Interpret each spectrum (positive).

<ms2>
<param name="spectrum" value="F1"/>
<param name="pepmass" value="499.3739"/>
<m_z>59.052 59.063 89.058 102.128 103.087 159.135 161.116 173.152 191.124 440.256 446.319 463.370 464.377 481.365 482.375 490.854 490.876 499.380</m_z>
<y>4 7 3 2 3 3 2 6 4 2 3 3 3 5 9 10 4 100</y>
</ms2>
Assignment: Low-mass fragments fit 103.087 C4H11N2O+, 102.128 C6H16N+. Retention time: 71 s.

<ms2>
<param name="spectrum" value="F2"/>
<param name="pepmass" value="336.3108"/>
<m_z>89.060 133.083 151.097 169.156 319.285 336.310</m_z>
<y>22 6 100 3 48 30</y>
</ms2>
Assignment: [M+NH4]+ of C18H38O4; a weak lead is Triethylene Glycol Monododecyl Ether, CCCCCCCCCCCCOCCOCCOCCO or something close to it. Class: Organooxygen compounds. (p = 0.70). Retention time: 111 s.
Chance of each structure for C18H38O4 [M+NH4]+: Triethylene Glycol Monododecyl Ether, CCCCCCCCCCCCOCCOCCOCCO: 70% | 2-[2-[2-(10-methylundecoxy)ethoxy]ethoxy]ethanol, CC(C)CCCCCCCCCOCCOCCOCCO: 6% | 2-[2-[2-(3-methylundecoxy)ethoxy]ethoxy]ethanol, CCCCCCCCC(C)CCOCCOCCOCCO: 5% | 2-[2-[2-(9-methylundecoxy)ethoxy]ethoxy]ethanol, CCC(C)CCCCCCCCOCCOCCOCCO: 4% | 2-[2-[2-(5-methylundecoxy)ethoxy]ethoxy]ethanol, CCCCCCC(C)CCCCOCCOCCOCCO: 3% | none of these: 12%
Peak assignments: 151.097: C6H15O4+ (loss of C12H27N) | 319.285: C18H39O4+ (loss of NH3) | 336.310: C18H42NO4+ (precursor)

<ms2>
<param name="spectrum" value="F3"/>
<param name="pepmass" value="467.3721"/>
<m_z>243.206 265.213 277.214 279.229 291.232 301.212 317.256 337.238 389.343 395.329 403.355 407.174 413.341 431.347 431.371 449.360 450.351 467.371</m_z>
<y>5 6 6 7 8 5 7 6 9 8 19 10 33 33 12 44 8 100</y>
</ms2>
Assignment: Best ion formula, uncertain: C28H51O5+. This scan alone may not settle the call. (p = 0.72). Retention time: 71 s.
Peak assignments: 277.214: C18H29O2+ (loss of C10H22O3) | 291.232: C19H31O2+ (loss of C9H20O3) | 337.238: C20H33O4+ (loss of C8H18O) | 389.343: C26H45O2+ (loss of C2H6O3) | 395.329: C28H43O+ (loss of H8O4) | 403.355: C27H47O2+ (loss of CH2O2 + H2O) | 413.341: C28H45O2+ (loss of 3 H2O) | 449.360: C28H49O4+ (loss of H2O) | 467.371: C28H51O5+ (precursor)

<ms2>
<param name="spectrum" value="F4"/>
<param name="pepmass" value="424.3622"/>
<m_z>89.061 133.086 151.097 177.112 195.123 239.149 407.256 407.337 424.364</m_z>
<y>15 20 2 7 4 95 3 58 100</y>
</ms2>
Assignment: Likely Laureth-5, CCCCCCCCCCCCOCCOCCOCCOCCOCCO or a close isomer (C22H46O6, [M+NH4]+). (p = 0.78). Retention time: 108 s.
Chance of each structure for C22H46O6 [M+NH4]+: Laureth-5, CCCCCCCCCCCCOCCOCCOCCOCCOCCO: 78% | CCCCCCCCCCC(C)OCCOCCOCCOCCOCCO: 4% | none of these: 18%
Peak assignments: 239.149: C10H23O6+ (loss of C12H27N) | 407.337: C22H47O6+ (loss of NH3) | 424.364: C22H50NO6+ (precursor)

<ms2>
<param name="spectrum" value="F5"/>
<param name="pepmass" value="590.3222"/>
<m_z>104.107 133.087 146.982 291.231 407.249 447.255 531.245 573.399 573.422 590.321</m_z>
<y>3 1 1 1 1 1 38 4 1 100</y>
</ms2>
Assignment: Probably LPC 22:6, C30H50NO7P, as [M+Na]+. (p = 0.74). Retention time: 79 s.
Peak assignments: 104.107: C5H14NO+ | 531.245: C27H41NaO7P+ (loss of C3H9N) | 590.321: C30H50NNaO7P+ (precursor)

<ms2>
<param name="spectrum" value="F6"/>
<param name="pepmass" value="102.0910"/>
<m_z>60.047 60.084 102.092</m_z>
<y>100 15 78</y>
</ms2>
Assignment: Best ion formula, uncertain: C5H12NO+. Retention time: 73 s.

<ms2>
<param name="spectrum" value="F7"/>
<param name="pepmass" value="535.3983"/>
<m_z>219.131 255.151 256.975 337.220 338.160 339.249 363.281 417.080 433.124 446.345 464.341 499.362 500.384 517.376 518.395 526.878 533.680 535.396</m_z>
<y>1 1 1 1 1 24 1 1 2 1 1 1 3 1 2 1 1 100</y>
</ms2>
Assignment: Best ion formula, uncertain: C30H56NaO6+. Another ion of the same compound would help confirm this. (p = 0.65). Retention time: 77 s.
Peak assignments: 339.249: C18H36NaO4+ (loss of C12H20O2) | 535.396: C30H56NaO6+ (precursor)

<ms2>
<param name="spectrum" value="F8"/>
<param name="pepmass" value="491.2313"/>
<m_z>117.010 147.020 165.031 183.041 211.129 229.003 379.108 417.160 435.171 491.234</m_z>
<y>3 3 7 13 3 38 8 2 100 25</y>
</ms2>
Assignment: Best ion formula, uncertain: C23H41O7P2+. (p = 0.59). Retention time: 114 s.
Peak assignments: 165.031: C5H10O4P+ | 229.003: C5H11O6P2+ | 379.108: C15H25O7P2+ (loss of C8H16) | 435.171: C19H33O7P2+ (loss of C4H8) | 491.234: C23H41O7P2+ (precursor)

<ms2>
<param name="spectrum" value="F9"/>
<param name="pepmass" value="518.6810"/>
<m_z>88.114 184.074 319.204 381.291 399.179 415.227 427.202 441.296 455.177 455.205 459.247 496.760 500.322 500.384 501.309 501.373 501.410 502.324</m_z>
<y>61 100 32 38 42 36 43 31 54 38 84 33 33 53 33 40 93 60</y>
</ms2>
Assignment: Unknown. Retention time: 81 s.

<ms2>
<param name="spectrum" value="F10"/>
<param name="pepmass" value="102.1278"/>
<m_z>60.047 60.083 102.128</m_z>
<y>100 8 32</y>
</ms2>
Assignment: Best ion formula, uncertain: C6H16N+. Retention time: 63 s.

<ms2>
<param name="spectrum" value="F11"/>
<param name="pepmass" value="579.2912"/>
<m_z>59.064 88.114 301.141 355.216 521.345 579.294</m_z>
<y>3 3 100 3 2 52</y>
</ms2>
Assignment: Best ion formula, uncertain: C32H44NaO8+. (p = 0.76). Retention time: 116 s.
Peak assignments: 301.141: C16H22NaO4+ | 579.294: C32H44NaO8+ (precursor)

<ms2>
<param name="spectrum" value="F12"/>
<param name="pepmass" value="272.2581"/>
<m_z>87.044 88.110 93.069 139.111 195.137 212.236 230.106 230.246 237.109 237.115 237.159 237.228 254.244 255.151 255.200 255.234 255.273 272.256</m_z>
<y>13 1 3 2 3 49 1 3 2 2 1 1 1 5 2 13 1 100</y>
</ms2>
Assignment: Best ion formula, uncertain: C16H34NO2+. The call may need more than this one scan. (p = 0.56). Retention time: 78 s.
Peak assignments: 87.044: C4H7O2+ (loss of C12H27N) | 93.069: C7H9+ (loss of C9H25NO2) | 139.111: C9H15O+ (loss of C7H19NO) | 212.236: C14H30N+ (loss of C2H4O2) | 272.256: C16H34NO2+ (precursor)

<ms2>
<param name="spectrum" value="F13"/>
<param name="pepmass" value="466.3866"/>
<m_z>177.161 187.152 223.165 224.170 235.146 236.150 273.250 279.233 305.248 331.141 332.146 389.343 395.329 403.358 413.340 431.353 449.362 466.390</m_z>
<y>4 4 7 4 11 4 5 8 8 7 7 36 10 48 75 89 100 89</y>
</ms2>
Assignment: A weak lead: FA 28:4;O2, C28H48O4, [M+NH4]+. (p = 0.57). Retention time: 109 s.
Peak assignments: 279.233: C18H31O2+ (loss of C10H21NO2) | 305.248: C20H33O2+ (loss of C8H19NO2) | 389.343: C26H45O2+ (loss of C2H7NO2) | 395.329: C28H43O+ (loss of H9NO3) | 403.358: C27H47O2+ (loss of CH5NO2) | 413.340: C28H45O2+ (loss of 2 H2O + NH3) | 431.353: C28H47O3+ (loss of H2O + NH3) | 449.362: C28H49O4+ (loss of NH3) | 466.390: C28H52NO4+ (precursor)

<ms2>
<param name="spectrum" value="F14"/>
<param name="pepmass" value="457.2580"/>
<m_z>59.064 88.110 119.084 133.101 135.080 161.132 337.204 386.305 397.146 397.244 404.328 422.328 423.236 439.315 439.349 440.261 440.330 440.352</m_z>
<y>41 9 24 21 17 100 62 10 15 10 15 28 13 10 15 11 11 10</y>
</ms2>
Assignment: Low-mass fragments fit 161.132 C12H17+, 133.101 C10H13+. Retention time: 64 s.

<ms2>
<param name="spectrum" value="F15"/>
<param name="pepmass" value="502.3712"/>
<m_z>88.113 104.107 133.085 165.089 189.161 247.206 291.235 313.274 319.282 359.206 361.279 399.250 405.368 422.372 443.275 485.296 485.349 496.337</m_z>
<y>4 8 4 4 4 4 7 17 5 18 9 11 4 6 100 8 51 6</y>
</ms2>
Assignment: Best ion formula, uncertain: C27H52NO7+. Retention time: 94 s.

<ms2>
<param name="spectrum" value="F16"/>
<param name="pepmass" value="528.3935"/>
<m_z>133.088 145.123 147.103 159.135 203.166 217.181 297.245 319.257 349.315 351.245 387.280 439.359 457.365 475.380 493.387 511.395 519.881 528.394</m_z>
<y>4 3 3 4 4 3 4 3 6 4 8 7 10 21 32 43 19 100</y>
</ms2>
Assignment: Low-mass fragments fit 145.123 C8H17O2+. Retention time: 74 s.

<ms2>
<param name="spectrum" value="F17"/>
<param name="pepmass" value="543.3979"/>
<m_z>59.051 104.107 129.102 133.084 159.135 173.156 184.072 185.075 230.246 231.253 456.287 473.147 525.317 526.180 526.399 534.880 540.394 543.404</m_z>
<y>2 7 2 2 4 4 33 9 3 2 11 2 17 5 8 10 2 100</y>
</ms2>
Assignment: Low-mass fragments fit 104.107 C5H14NO+. Often a marker: 104.107 (choline); isomers are possible. Retention time: 64 s.

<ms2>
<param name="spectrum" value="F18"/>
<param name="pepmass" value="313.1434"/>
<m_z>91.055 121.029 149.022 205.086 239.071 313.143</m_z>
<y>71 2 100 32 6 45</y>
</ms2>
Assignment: Likely Benzyl butyl phthalate, CCCCOC(=O)c1ccccc1C(=O)OCc1ccccc1 or a close isomer (C19H20O4, [M+H]+). Class: Benzene and substituted derivatives. (p = 0.81). Retention time: 68 s.
Chance of each structure for C19H20O4 [M+H]+: Benzyl butyl phthalate, CCCCOC(=O)c1ccccc1C(=O)OCc1ccccc1: 45% | none of these: 55%
Peak assignments: 91.055: C7H7+ | 149.022: C8H5O3+ (loss of C11H16O) | 205.086: C12H13O3+ (loss of C7H8O) | 239.071: C15H11O3+ (loss of C4H10O) | 313.143: C19H21O4+ (precursor)

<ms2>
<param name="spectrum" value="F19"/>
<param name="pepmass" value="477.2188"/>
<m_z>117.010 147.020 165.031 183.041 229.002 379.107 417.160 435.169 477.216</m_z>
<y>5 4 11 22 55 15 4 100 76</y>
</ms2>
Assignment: Best ion formula, uncertain: C22H39O7P2+. Class: Benzene and substituted derivatives. (p = 0.74). Retention time: 107 s.
Peak assignments: 147.020: C5H8O3P+ | 165.031: C5H10O4P+ | 229.002: C5H11O6P2+ | 379.107: C15H25O7P2+ (loss of C7H14) | 435.169: C19H33O7P2+ (loss of C3H6) | 477.216: C22H39O7P2+ (precursor)

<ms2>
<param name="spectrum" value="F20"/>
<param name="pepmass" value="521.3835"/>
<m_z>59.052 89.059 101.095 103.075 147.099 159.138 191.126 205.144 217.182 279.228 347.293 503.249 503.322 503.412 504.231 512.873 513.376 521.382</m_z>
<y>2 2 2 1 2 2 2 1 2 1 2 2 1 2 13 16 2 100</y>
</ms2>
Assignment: Low-mass fragments fit 89.059 C4H9O2+. Retention time: 64 s.

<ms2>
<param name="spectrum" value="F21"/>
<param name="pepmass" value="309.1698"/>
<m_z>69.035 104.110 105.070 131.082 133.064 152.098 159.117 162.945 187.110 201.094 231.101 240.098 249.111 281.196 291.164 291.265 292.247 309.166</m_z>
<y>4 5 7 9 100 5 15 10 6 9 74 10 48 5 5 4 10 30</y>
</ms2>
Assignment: Ion C17H25O5+, likely [M+H]+ of C17H24O5; structure open. (p = 0.82). Retention time: 78 s.
Peak assignments: 105.070: C8H9+ | 133.064: C9H9O+ (loss of C8H16O4) | 159.117: C12H15+ (loss of C5H10O5) | 231.101: C14H15O3+ (loss of C3H10O2) | 249.111: C14H17O4+ (loss of C3H8O) | 309.166: C17H25O5+ (precursor)

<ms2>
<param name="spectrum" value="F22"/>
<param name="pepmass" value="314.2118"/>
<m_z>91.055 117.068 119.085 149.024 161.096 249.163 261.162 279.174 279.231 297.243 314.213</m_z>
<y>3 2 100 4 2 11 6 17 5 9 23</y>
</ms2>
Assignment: Ion C20H28NO2+, likely [M+NH4]+ of C20H24O2; structure open. (p = 0.79). Retention time: 79 s.
Peak assignments: 119.085: C9H11+ (loss of C11H17NO2) | 249.163: C19H21+ (loss of CH7NO2) | 279.174: C20H23O+ (loss of H2O + NH3) | 314.213: C20H28NO2+ (precursor)

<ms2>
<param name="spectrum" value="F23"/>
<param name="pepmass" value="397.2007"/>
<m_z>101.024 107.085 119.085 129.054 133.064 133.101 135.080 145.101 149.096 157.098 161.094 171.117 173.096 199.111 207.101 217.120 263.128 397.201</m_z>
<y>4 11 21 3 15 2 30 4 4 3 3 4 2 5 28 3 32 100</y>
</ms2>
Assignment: Best ion formula, uncertain: C24H29O5+. (p = 0.58). Retention time: 71 s.
Chance of each structure for C24H30O6 [M+H-H2O]+: Dimethyldibenzylidene sorbitol, Cc1ccc(C2OC3COC(c4ccc(C)c(C)c4)OC3C(C(O)CO)O2)cc1C: 10% | Cc1cc(C)cc(C2OC3COC(c4cc(C)cc(C)c4)OC3C(C(O)CO)O2)c1: 3% | none of these: 87%
Peak assignments: 101.024: C4H5O3+ | 107.085: C8H11+ | 119.085: C9H11+ | 129.054: C6H9O3+ | 133.101: C10H13+ | 135.080: C9H11O+ | 145.101: C11H13+ | 149.096: C10H13O+ | 171.117: C13H15+ | 173.096: C12H13O+ | 199.111: C14H15O+ (loss of C10H14O4) | 207.101: C12H15O3+ (loss of C12H14O2) | 263.128: C15H19O4+ (loss of C9H10O) | 397.201: C24H29O5+ (precursor)

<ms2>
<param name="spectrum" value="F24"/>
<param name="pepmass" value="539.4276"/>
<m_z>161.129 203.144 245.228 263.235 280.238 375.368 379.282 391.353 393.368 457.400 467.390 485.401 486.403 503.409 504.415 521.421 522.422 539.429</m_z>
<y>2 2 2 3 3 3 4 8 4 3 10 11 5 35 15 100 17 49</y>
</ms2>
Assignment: Ion C32H59O6+, likely [M+H]+ of C32H58O6; structure open. (p = 0.71). Retention time: 99 s.
Chance of each structure for C32H58O6 [M+H]+: 13,20-dioxodotriacontanedioic acid, O=C(O)CCCCCCCCCCCC(=O)CCCCCCC(=O)CCCCCCCCCCCC(=O)O: 11% | none of these: 89%
Peak assignments: 379.282: C23H39O4+ (loss of C9H20O2) | 467.390: C32H51O2+ (loss of H8O4) | 485.401: C32H53O3+ (loss of 3 H2O) | 503.409: C32H55O4+ (loss of 2 H2O) | 521.421: C32H57O5+ (loss of H2O) | 539.429: C32H59O6+ (precursor)

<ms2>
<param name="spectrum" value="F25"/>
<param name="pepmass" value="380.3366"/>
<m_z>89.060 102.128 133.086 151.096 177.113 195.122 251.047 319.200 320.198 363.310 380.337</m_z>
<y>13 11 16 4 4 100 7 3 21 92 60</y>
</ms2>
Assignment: Likely 3,6,9,12-Tetraoxatetracosan-1-ol, CCCCCCCCCCCCOCCOCCOCCOCCO or a close isomer (C20H42O5, [M+NH4]+). (p = 0.79). Retention time: 111 s.
Chance of each structure for C20H42O5 [M+NH4]+: 3,6,9,12-Tetraoxatetracosan-1-ol, CCCCCCCCCCCCOCCOCCOCCOCCO: 79% | 2-[2-[2-[2-(3-methylundecoxy)ethoxy]ethoxy]ethoxy]ethanol, CCCCCCCCC(C)CCOCCOCCOCCOCCO: 4% | none of these: 17%
Peak assignments: 195.122: C8H19O5+ (loss of C12H27N) | 363.310: C20H43O5+ (loss of NH3) | 380.337: C20H46NO5+ (precursor)

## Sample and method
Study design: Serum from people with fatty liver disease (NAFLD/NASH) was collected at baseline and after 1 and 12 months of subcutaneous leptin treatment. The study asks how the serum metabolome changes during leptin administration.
Run type: pooled QC
Method: positive mode QTOF
Project: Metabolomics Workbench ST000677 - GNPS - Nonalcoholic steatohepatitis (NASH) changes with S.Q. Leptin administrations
Tags: Metabolomics Workbench, ST000677, MS analysis
